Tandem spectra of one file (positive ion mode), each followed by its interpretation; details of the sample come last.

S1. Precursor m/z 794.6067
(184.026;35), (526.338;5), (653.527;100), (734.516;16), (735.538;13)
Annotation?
Tentative composition C46H85NO7P+. This scan alone may not settle the call. Retention time: 21.7 min.
Peaks:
m/z 653.527 C39H74O5P+

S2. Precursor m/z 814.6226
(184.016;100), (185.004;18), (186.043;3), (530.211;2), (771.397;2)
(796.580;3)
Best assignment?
A weak lead: PC 38:3, C46H86NO8P, [M+H]+. What was isolated is the M+2 isotope of that ion. Retention time: 21.7 min.

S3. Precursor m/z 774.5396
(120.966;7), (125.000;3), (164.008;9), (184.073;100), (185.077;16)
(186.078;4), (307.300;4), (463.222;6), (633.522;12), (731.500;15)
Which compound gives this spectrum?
Tentative composition C43H78NNaO7P+. This scan alone may not settle the call. Retention time: 22.0 min.
Peaks:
m/z 164.008 C2H8NNaO4P+
m/z 307.300 C21H39O+
m/z 463.222 C23H37NaO6P+
m/z 633.522 C41H70NaO3+
m/z 731.500 C41H73NaO7P+ loss of C2H5N

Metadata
Species: Homo sapiens
Acquired on: LTQ Velos ETD
Method: LC-MS/MS lipidomics positive mode
Clinical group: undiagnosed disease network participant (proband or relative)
Material: blood plasma
Study: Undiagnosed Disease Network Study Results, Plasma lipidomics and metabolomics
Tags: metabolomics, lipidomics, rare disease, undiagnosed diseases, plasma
